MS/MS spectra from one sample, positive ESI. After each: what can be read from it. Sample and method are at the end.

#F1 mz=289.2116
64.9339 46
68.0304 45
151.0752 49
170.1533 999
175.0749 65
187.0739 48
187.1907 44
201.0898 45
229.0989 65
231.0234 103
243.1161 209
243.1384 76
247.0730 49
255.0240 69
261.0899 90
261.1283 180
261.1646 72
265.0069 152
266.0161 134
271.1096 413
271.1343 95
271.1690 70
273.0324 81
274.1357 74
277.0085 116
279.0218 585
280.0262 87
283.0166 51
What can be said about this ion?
Ion formula probably C14H29N2O4+. This scan alone may not settle the call. Observed at 286 s.

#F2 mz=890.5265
133.1009 191 "C10H13+"
135.0806 115 "C9H11O+"
139.0755 201 "C8H11O2+"
145.1016 128 "C11H13+"
149.0965 127
161.0966 98
165.0913 183 "C10H13O2+"
167.1068 211 "C10H15O2+"
169.0858 297 "C9H13O3+"
169.1233 214
173.0972 114
177.0914 155
195.1011 557 "C11H15O3+"
213.1113 999 "C11H17O4+"
215.1425 105 "C15H19O+"
247.1684 102 "C16H23O2+"
257.1545 178
259.1691 129 "C17H23O2+"
275.1277 151 "C16H19O4+"
275.1659 130 "C20H21N+•"
293.1391 167 "C19H19NO2+•"
295.2062 103
313.2185 120
335.1506 206 "C21H21NO3+•"
379.2277 115 "C28H29N+•"
533.2800 105 "C22H45O14+"
575.3401 124 "C29H51O11+"
805.4604 127
Best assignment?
Ion formula probably C48H76NO14+. This scan alone may not settle the call. Observed at 633 s.

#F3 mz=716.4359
66.9492 65
89.0590 411
93.1093 69
105.0693 999 "C8H9+"
121.0647 123 "C8H9O+"
125.9861 75
129.9366 73
131.0854 141 "C10H11+"
133.0851 567
146.8745 77
147.0805 124 "C10H11O+"
177.1118 81
206.2087 64
209.1183 91
225.1264 525 "C16H17O+"
226.1256 77
269.1536 148 "C18H21O2+"
281.1534 72 "C19H21O2+"
281.1804 65
308.0723 78
308.8962 67
373.2187 133
453.2032 77
467.3778 81
471.2317 72
500.4206 74
659.0355 73
693.9571 72
Which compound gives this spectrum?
Ion formula probably C40H62NO10+. Observed at 584 s.

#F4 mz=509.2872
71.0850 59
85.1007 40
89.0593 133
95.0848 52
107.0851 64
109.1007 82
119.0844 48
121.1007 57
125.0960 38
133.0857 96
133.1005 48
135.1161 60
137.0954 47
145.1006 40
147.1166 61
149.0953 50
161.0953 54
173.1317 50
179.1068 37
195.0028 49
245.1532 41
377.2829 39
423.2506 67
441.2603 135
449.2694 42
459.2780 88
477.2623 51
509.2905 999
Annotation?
Fragments with one fitting formula: 173.1317 C13H17+, 149.0953 C10H13O+, 147.1166 C11H15+, 145.1006 C11H13+, 137.0954 C9H13O+, 135.1161 C10H15+, 133.1005 C10H13+, 133.0857 C6H13O3+, 125.0960 C8H13O+, 121.1007 C9H13+, 109.1007 C8H13+, 107.0851 C8H11+, 95.0848 C7H11+, 89.0593 C4H9O2+, 85.1007 C6H13+, 71.0850 C5H11+. Often a marker: 133.0857 (polyethylene glycol unit), 89.0593 (polyethylene glycol unit); isomers are possible. Formula candidates: C29H42NaO6+, score 0.13. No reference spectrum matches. Observed at 621 s.

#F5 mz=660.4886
57.0698 77 "C4H9+"
69.0694 30
71.0851 186 "C5H11+"
73.0645 107 "C4H9O+"
81.0694 32
83.0849 36
85.1006 269 "C6H13+"
87.0436 123 "C4H7O2+"
89.0591 999 "C4H9O2+"
93.0693 31
99.1162 49 "C7H15+"
107.0701 107 "C4H11O3+"
109.0642 36
117.0909 95 "C6H13O2+"
130.0857 70
131.0700 56 "C6H11O3+"
131.0854 37
133.0852 745 "C6H13O3+"
149.0205 34
152.8537 33
174.2106 37
177.1112 231 "C8H17O4+"
229.2157 58 "C14H29O2+"
293.9541 45
310.7303 35
312.1288 36
376.3408 44 "C21H46NO4+"
566.8721 30
What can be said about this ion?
Tentatively CCCCCCCCCCOCCOCCOCCOCCOCCOCCOCCOCCOCCOCCOCCO or a related isomer (C32H66O12, [M+NH4]+). Observed at 572 s.
Possible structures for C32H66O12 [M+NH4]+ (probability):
CCCCCCCCCCOCCOCCOCCOCCOCCOCCOCCOCCOCCOCCOCCO (0.59)
something else (0.41)

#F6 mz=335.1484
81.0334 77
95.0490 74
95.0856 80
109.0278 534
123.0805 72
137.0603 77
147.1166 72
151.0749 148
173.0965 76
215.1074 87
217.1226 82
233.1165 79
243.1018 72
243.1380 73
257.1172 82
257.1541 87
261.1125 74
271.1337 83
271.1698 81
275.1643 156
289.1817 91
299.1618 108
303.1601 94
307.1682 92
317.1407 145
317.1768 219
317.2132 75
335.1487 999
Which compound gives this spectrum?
Composition C18H23O6+; not identified further. Observed at 402 s.

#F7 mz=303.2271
170.1535 999 "C10H20NO+ loss of C5H11NO3"
171.1569 241
257.1303 37
Identity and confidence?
Likely formula C15H30N2O4 ([M+H]+, ion C15H31N2O4+). Observed at 311 s.
Possible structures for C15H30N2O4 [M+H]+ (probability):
CCCCCCCC(=O)NCCN(CCO)CCC(=O)O (0.48)
something else (0.52)

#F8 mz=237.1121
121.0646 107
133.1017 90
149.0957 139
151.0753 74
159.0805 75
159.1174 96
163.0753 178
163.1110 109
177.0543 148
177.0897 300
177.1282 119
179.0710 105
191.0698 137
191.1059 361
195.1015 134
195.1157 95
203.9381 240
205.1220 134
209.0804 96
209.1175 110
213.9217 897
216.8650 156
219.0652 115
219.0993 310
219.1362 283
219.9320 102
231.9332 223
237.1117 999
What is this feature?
Composition C13H17O4+; not identified further. Observed at 878 s.

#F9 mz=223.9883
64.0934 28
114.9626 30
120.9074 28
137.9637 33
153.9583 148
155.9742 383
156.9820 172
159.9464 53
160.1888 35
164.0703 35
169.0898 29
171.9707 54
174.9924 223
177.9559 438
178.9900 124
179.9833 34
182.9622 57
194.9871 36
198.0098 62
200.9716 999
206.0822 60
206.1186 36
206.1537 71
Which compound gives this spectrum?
Reads as inorganic or metal-containing ion. Observed at 849 s.

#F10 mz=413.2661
59.0360 37
101.9282 38
138.1624 42
160.8157 43
189.0150 170 "C8H6NaO4+"
240.8201 38
255.8449 36
272.8403 46
301.1408 655 "C16H22NaO4+ loss of C8H16"
302.1190 46
308.7858 37
319.2972 44
413.2656 999 "precursor"
Identity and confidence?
Tentatively Dioctyl Phthalate, CCCCCCCCOC(=O)c1ccccc1C(=O)OCCCCCCCC or a related isomer (C24H38O4, [M+Na]+). Likely class: Benzene and substituted derivatives. Observed at 900 s.
Possible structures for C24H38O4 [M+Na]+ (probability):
Dioctyl Phthalate, CCCCCCCCOC(=O)c1ccccc1C(=O)OCCCCCCCC (0.43)
Diisooctyl phthalate, CC(C)CCCCCOC(=O)c1ccccc1C(=O)OCCCCCC(C)C (0.11)
CCCCCCC(C)OC(=O)c1ccccc1C(=O)OC(C)CCCCCC (0.04)
something else (0.42)

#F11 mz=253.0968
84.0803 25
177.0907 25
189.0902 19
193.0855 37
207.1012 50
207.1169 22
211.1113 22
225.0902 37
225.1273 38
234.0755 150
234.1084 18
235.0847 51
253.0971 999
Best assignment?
Neutral losses: H2O to 235.0847. Fragments with one fitting formula: 84.0803 C5H10N+. Often a marker: 84.0803 (lysine or pipecolate immonium); isomers are possible. No confident formula. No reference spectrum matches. Observed at 232 s.

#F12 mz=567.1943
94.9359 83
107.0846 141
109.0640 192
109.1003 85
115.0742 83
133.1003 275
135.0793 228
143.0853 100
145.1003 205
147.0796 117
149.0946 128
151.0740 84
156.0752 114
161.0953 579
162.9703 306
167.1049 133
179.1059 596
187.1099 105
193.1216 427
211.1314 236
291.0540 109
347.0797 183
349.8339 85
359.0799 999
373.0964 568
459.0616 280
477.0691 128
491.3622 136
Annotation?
Fragments with one fitting formula: 145.1003 C11H13+, 143.0853 C11H11+, 133.1003 C10H13+, 109.1003 C8H13+, 109.0640 C7H9O+. No confident formula. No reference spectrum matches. Observed at 463 s.

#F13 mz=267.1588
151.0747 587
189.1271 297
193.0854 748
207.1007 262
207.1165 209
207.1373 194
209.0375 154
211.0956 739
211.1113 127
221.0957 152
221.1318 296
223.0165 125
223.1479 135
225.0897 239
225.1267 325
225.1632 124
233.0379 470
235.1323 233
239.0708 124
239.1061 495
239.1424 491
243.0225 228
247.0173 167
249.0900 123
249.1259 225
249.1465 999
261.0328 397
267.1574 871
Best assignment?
Composition C15H23O4+; not identified further. Observed at 369 s.

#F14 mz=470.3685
57.0697 43 "C4H9+"
71.0851 184 "C5H11+"
73.0646 49 "C4H9O+"
85.1007 161 "C6H13+"
87.0439 31
89.0593 999 "C4H9O2+"
95.0850 39
98.0958 98
107.0699 107 "C4H11O3+"
117.0906 43 "C6H13O2+"
123.0798 36
127.1479 67 "C9H19+"
130.0857 34
133.0856 914 "C6H13O3+"
140.1064 54
143.0856 30
151.0951 31
155.0700 32
159.1166 34
166.1224 122 "C10H16NO+"
177.1120 293 "C8H17O4+"
215.2001 57 "C13H27O2+"
221.1380 32
239.1482 44 "C10H23O6+"
283.1747 43 "C12H27O7+ loss of C11H25NO"
327.2014 110
452.2801 37
452.3317 59
What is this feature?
Tentatively CCCCCCCCCOCCOCCOCCOCCOCCOCCOCCO (C23H48O8, [M+NH4]+). Observed at 551 s.
Possible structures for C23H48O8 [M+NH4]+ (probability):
CCCCCCCCCOCCOCCOCCOCCOCCOCCOCCO (0.59)
something else (0.41)

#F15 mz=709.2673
89.0596 27
107.0853 24
121.0643 28
123.0805 25
133.1008 30
135.0799 28
135.1164 27
137.0958 28
149.0956 24
151.0752 42 "C9H11O2+"
161.0958 25
163.1117 36
173.0949 27
177.1274 28
189.1261 27
195.1017 27
207.1374 42 "C13H19O2+"
213.1275 26
221.1540 32
361.0767 34
373.1112 30
433.0941 176 "C15H22NaO13+"
491.1927 34
533.1463 560 "C20H30NaO15+ loss of C12H16O"
537.1928 372 "C24H34NaO12+ loss of C8H12O4"
609.2133 999 "C27H38NaO14+ loss of C5H8O2"
610.2213 36
709.2609 440 "precursor"
What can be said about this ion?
Ion formula probably C32H46NaO16+. Observed at 578 s.

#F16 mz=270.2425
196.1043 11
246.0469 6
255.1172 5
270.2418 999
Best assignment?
Composition C16H32NO2+; not identified further. Observed at 440 s.

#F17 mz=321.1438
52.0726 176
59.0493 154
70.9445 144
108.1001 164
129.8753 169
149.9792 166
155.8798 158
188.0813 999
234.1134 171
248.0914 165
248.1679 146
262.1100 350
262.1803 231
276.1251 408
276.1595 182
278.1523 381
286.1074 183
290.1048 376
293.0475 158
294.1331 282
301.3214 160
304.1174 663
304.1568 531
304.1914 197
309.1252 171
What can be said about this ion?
Neutral losses: NH3 to 304.1174, HCN to 294.1331. Fragments with one fitting formula: 59.0493 C3H7O+. No confident formula. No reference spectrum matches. Observed at 232 s.

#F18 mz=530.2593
69.0695 256 "C5H9+"
81.0696 111 "C6H9+"
91.0532 57 "C7H7+"
93.0694 90 "C7H9+"
95.0848 88 "C7H11+"
97.0641 373 "C6H9O+"
101.0229 293 "C4H5O3+"
107.0850 176 "C8H11+"
109.1008 254 "C8H13+"
113.0227 307 "C5H5O3+"
115.0748 999 "C6H11O2+"
119.0333 97 "C4H7O4+"
121.1010 105 "C9H13+"
123.0793 60 "C8H11O+"
123.1161 197 "C9H15+"
125.0959 80 "C8H13O+"
131.0333 324 "C5H7O4+"
133.1004 434 "C10H13+"
151.1110 994 "C10H15O+"
156.1008 81 "C8H14NO2+"
172.1331 150 "C9H18NO2+"
215.0910 236 "C10H15O5+"
227.0914 96 "C11H15O5+"
242.1756 83
270.2054 55 "C15H28NO3+"
281.1356 60
432.3460 365
530.2537 188 "precursor"
What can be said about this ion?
Ion formula probably C25H40NO11+. Observed at 548 s.
Possible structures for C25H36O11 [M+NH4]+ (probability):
CC(=CCCC(C)=C(CO)CO)C(=O)OC1(CO)OC(OC2OC=CC3CC=CC32)C(O)C(O)C1O (0.14)
COC(=O)CC=CCC1OC(C(COC(C)=O)OC(C)=O)C2OC3(CCCCC3)OC2C1OC(C)=O (0.08)
something else (0.78)

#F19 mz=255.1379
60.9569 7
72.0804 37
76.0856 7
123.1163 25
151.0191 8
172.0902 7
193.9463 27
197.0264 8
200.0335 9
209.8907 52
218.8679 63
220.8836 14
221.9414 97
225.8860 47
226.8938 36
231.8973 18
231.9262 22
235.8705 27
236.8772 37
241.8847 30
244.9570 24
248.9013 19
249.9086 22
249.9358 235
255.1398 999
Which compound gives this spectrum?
Fragments with one fitting formula: 123.1163 C9H15+, 72.0804 C4H10N+. No confident formula. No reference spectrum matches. Observed at 838 s.

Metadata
Source given for the study: environmental samples
Mass spectrometer: LTQ Orbitrap Elite
Sample: method: positive mode DDA LC-MS/MS, LTQ Orbitrap Elite; material: seawater dissolved organic matter; extract: PPL solid-phase extraction; setting: coastal pier, diel sampling
Title: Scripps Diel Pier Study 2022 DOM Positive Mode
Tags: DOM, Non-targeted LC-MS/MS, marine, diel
